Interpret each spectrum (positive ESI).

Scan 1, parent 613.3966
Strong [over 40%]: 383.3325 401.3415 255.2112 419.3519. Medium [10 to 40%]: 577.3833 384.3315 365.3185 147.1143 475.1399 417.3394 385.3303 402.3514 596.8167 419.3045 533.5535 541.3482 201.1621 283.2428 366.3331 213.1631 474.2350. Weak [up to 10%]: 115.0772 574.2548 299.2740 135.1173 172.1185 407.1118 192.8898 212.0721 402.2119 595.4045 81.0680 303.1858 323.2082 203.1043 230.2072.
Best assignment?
Ion formula probably C33H57O10+. Retention 4.6 min.
Chance of each structure for C33H56O10 [M+H]+: cholestane-3,7,12,25-tetrol-3-glucuronide, CC(CCCC(C)(C)O)C1CCC2C3C(O)CC4CC(OC5OC(C(=O)O)C(O)C(O)C5O)CCC4(C)C3CC(O)C12C (0.21); something else (0.79)
Fragment ions: 419.3519 C27H47O3+; 419.3045 C22H43O7+; 417.3394 C27H45O3+; 402.3514 C27H46O2+•; 401.3415 C27H45O2+; 385.3303 C23H45O4+; 383.3325 C27H43O+; 323.2082 C15H31O7+; 299.2740 C22H35+; 283.2428 C21H31+; 255.2112 C19H27+; 213.1631 C16H21+; 135.1173 C10H15+

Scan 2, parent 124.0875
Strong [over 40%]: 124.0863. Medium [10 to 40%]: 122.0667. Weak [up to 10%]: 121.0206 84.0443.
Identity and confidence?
Ion C6H10N3+, likely [M+H]+ of C6H9N3; structure open. Retention 4.4 min.

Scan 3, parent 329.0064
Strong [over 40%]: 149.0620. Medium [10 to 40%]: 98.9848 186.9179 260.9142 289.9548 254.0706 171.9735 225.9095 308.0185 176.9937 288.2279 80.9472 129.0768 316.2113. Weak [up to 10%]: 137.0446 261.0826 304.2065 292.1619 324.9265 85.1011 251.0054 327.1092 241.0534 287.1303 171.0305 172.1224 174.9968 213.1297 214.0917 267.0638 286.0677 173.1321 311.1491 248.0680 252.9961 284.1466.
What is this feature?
Ion formula probably C10H14KN2O4S2+. This scan alone may not settle the call. Retention 4.7 min.

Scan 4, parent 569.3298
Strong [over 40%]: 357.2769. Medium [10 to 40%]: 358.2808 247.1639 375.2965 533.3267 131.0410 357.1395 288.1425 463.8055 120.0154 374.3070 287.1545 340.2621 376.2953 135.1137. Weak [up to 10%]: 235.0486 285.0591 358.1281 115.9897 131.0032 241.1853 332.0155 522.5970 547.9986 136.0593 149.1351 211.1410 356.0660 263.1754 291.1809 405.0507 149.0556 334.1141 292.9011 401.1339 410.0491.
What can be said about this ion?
Ion formula probably C30H49O10+. This scan alone may not settle the call. Retention 4.6 min.

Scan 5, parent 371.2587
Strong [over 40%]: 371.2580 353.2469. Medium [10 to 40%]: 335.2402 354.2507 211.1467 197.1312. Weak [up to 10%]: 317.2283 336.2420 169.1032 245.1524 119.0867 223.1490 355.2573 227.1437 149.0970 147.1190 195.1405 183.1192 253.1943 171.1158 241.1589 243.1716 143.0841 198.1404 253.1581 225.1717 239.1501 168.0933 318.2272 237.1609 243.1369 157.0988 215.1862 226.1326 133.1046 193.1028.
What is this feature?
[M+H-2H2O]+ of C24H38O5; probably 7-Ketodeoxycholic acid, CC(CCC(=O)O)C1CCC2C3C(=O)CC4CC(O)CCC4(C)C3CC(O)C12C or a near isomer. Class: Steroids and steroid derivatives. Retention 4.2 min.
Chance of each structure: 7-Ketodeoxycholic acid, CC(CCC(=O)O)C1CCC2C3C(=O)CC4CC(O)CCC4(C)C3CC(O)C12C as [M+H-2H2O]+ (0.44); 3-Oxo-5beta-chola-7,11-dien-24-oic Acid, CC(CCC(=O)O)C1CCC2C3=CCC4CC(=O)CCC4(C)C3C=CC21C as [M+H]+ (0.07); CC(CCC(=O)O)C1CCC2C3C(=O)CC4CC(O)CCC4(C)C3C(O)CC12C as [M+H-2H2O]+ (0.05); something else (0.44)
Fragment ions: 371.2580 precursor; 353.2469 C24H33O2+ loss of H2O; 335.2402 C24H31O+ loss of 2 H2O; 317.2283 C24H29+ loss of 3 H2O; 253.1943 C19H25+; 253.1581 C18H21O+; 245.1524 C16H21O2+; 243.1369 C16H19O2+; 241.1589 C17H21O+; 227.1437 C16H19O+; 223.1490 C17H19+; 193.1028 C15H13+; 149.0970 C10H13O+; 119.0867 C9H11+

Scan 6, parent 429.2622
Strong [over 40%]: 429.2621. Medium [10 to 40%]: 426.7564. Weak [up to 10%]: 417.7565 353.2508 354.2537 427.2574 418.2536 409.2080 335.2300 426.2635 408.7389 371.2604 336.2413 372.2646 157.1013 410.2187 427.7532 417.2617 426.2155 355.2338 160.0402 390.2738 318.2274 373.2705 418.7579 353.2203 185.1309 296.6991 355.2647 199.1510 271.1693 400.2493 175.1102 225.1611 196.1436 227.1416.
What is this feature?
Ion formula probably C24H38NaO5+. This scan alone may not settle the call. Retention 4.2 min.

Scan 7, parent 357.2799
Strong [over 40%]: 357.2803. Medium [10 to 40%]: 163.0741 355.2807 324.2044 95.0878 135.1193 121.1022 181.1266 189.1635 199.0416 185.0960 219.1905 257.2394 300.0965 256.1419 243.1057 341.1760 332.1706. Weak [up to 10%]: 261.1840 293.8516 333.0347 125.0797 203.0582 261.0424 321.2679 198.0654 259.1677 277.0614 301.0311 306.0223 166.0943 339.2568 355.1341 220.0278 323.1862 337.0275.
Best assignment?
Ion formula probably C24H37O2+. Retention 4.4 min.

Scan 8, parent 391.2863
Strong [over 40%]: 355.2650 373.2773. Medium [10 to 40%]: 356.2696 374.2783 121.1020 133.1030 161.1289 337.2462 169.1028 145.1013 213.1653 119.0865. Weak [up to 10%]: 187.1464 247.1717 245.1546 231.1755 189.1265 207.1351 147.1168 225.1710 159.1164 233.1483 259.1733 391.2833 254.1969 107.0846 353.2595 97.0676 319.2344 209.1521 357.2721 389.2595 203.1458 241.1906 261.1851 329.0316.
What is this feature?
Tentatively cholic acid, CC(CCC(=O)O)C1CCC2C3C(O)CC4CC(O)CCC4(C)C3CC(O)C12C or a related isomer (C24H40O5, [M+H-H2O]+). Retention 4.5 min.
Chance of each structure: 3beta-Hydroxy-11-oxo-5beta-cholan-24-oic Acid, CC(CCC(=O)O)C1CCC2C3CCC4CC(O)CCC4(C)C3C(=O)CC12C as [M+H]+ (0.06); cholic acid, CC(CCC(=O)O)C1CCC2C3C(O)CC4CC(O)CCC4(C)C3CC(O)C12C as [M+H-H2O]+ (0.04); 3a,7k-chenodeoxy-cholic-acid, CC(CCC(=O)O)C1CCC2C3C(=O)CC4CC(O)CCC4(C)C3CCC12C as [M+H]+ (0.04); something else (0.86)
Fragment ions: 391.2833 precursor; 373.2773 C24H37O3+ loss of H2O; 355.2650 C24H35O2+ loss of 2 H2O; 261.1851 C17H25O2+; 247.1717 C16H23O2+; 245.1546 C16H21O2+; 231.1755 C16H23O+; 213.1653 C16H21+; 189.1265 C13H17O+; 169.1028 C13H13+; 159.1164 C12H15+; 147.1168 C11H15+; 145.1013 C11H13+; 121.1020 C9H13+; 119.0865 C9H11+; 107.0846 C8H11+

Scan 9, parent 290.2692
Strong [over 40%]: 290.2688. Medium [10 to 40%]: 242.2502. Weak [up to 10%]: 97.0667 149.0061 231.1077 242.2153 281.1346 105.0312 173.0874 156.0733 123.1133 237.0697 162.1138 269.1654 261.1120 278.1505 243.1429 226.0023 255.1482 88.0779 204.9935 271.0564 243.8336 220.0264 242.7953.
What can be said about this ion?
Ion formula probably C16H36NO3+. This scan alone may not settle the call. Retention 4.6 min.

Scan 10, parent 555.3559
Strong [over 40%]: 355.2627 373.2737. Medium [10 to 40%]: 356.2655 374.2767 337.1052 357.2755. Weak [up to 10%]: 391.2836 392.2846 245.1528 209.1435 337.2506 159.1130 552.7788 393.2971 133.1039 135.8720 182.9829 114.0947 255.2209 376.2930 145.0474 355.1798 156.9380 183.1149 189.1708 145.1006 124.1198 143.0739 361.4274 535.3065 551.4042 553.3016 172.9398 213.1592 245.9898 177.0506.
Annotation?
Ion C30H51O9+, likely [M+H]+ of C30H50O9; structure open. Some main peaks are unassigned, so the spectrum may be mixed. Retention 4.5 min.

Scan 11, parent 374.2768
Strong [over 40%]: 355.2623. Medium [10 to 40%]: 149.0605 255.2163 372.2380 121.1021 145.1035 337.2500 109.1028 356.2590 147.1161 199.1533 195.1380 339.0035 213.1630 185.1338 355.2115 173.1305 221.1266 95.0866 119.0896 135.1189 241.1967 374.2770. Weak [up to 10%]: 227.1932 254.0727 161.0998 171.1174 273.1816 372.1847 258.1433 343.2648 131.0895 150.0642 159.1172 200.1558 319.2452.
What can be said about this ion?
Low-mass fragments fit 171.1174 C13H15+, 159.1172 C12H15+, 121.1021 C9H13+, 95.0866 C7H11+. Retention 4.4 min.

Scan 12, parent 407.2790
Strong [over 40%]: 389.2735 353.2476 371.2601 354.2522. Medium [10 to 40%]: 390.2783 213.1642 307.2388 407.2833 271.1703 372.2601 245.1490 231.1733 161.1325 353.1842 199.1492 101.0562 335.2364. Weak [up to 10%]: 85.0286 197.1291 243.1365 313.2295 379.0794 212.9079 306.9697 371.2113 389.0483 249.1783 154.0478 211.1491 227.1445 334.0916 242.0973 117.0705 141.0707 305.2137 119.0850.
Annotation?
Ion formula C24H39O5+; adduct and structure open. This scan alone may not settle the call. Retention 4.2 min.

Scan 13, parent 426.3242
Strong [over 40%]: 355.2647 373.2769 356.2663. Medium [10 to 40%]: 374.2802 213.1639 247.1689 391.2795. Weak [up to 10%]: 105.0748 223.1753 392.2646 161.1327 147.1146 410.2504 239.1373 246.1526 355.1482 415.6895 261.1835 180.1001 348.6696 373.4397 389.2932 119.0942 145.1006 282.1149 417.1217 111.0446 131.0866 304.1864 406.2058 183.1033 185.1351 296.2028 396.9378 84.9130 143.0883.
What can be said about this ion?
Tentatively cholic acid, CC(CCC(=O)O)C1CCC2C3C(O)CC4CC(O)CCC4(C)C3CC(O)C12C or a related isomer (C24H40O5, [M+NH4]+). This scan alone may not settle the call. Retention 4.5 min.
Chance of each structure for C24H40O5 [M+NH4]+: cholic acid, CC(CCC(=O)O)C1CCC2C3C(O)CC4CC(O)CCC4(C)C3CC(O)C12C (0.09); 1,3,12-Trihydroxycholan-24-oic acid, CC(CCC(=O)O)C1CCC2C3CCC4CC(O)CC(O)C4(C)C3CC(O)C12C (0.05); 1beta,3alpha,7alpha-Trihydroxy-5beta-cholan-24-oic Acid, CC(CCC(=O)O)C1CCC2C3C(O)CC4CC(O)CC(O)C4(C)C3CCC12C (0.05); avicholic acid, CC(CCC(=O)O)C1C(O)CC2C3C(O)CC4CC(O)CCC4(C)C3CCC21C (0.04); something else (0.77)
Fragment ions: 373.2769 C24H37O3+ loss of 2 H2O + NH3; 355.2647 C24H35O2+ loss of H9NO3; 213.1639 C16H21+; 183.1033 C10H15O3+; 161.1327 C12H17+; 145.1006 C11H13+; 131.0866 C10H11+; 111.0446 C6H7O2+

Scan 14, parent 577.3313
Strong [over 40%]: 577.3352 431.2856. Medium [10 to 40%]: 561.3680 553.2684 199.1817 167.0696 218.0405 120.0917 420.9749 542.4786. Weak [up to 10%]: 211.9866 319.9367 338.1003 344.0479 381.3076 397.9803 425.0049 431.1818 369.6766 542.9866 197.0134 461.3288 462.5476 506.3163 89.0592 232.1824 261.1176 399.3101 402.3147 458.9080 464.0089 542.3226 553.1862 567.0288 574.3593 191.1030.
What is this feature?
Low-mass fragments fit 89.0592 C4H9O2+. Commonly read as 89.0592 (polyethylene glycol unit), though other structures fit. Retention 4.4 min.

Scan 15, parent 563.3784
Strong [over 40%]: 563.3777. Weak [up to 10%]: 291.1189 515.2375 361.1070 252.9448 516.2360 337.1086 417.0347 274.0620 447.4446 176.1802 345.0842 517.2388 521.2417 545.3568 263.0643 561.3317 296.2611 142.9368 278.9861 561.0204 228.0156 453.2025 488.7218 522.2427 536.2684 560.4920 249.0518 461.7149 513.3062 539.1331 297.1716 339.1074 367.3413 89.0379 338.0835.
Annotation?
Ion formula probably C27H56NaO10+. Another ion of the same compound would help confirm this. Retention 4.6 min.

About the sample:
Species: Homo sapiens
Acquired on: impact
Material: feces
Time: day 6
Extract: ethanol-water (9:1)
Method: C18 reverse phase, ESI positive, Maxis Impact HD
Clinical group: healthy
Project: Malawi Legume Study
Accession: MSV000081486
